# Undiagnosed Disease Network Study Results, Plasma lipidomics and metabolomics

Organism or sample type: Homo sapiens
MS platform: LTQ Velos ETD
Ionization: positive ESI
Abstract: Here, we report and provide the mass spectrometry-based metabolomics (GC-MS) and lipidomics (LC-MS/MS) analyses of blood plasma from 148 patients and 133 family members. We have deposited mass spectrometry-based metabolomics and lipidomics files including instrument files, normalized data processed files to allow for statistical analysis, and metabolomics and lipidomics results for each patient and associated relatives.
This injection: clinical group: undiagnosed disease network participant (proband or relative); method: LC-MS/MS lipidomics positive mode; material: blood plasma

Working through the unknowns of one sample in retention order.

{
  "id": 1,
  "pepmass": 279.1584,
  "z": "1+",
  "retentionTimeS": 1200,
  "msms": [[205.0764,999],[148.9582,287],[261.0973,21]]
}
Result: Ion formula C16H23O4+; adduct and structure open. A better scan would help confirm this. Some main peaks are unassigned, so the spectrum may be mixed.

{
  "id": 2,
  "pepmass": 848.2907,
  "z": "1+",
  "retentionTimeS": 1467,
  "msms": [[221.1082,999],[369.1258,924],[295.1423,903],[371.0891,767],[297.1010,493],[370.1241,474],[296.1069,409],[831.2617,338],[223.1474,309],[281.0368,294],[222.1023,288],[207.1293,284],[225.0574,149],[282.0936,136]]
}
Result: Reads as siloxane background ion. A better scan would help confirm this. Estimated probability 0.93.

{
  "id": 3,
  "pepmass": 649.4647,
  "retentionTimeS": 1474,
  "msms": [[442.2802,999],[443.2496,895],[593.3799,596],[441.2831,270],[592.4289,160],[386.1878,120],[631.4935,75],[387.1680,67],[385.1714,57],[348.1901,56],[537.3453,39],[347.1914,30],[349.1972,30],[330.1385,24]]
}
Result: Tentative composition C42H64O3P+. The selected precursor is its M+2 isotope peak.

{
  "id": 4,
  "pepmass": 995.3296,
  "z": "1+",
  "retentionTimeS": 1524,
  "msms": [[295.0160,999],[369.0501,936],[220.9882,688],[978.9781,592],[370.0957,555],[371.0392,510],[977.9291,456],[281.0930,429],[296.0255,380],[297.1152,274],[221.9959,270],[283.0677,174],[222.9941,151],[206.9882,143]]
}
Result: Reads as siloxane background ion. A better scan would help confirm this. Estimated probability 0.93.

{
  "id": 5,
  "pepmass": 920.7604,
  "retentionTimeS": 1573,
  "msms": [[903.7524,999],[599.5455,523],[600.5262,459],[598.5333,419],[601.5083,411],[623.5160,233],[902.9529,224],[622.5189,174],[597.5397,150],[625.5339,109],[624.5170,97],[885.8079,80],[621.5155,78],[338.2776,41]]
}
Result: Tentative composition C59H100NO6+. The selected precursor is its M+2 isotope peak.

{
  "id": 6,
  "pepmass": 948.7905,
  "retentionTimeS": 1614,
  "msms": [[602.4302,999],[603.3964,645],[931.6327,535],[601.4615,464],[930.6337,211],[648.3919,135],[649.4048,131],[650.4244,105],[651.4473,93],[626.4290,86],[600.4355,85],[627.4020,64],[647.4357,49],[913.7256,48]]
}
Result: Tentative composition C61H104NO6+. The selected precursor is its M+2 isotope peak.

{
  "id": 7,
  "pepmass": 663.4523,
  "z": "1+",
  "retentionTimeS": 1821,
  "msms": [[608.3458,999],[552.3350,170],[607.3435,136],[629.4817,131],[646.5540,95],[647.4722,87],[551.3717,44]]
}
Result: Ion formula C42H64O4P+; adduct and structure open. A better scan would help confirm this. Some main peaks are unassigned, so the spectrum may be mixed.

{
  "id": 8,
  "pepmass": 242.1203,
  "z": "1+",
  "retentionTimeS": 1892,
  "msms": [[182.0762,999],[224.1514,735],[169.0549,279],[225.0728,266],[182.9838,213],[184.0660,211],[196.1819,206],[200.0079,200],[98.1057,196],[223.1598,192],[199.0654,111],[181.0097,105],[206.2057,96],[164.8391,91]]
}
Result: Tentative composition C12H20NO2S+. Some main peaks are unassigned, so the spectrum may be mixed.

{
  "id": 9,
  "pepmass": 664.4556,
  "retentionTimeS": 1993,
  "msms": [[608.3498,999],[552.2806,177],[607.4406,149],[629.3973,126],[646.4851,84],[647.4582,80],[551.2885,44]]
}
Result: Tentative composition C42H64O4P+. The selected precursor is its M+1 isotope peak.

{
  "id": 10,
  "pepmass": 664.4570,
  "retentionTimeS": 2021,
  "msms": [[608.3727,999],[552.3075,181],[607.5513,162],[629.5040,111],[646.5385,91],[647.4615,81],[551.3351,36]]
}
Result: Tentative composition C42H64O4P+. The selected precursor is its M+1 isotope peak.
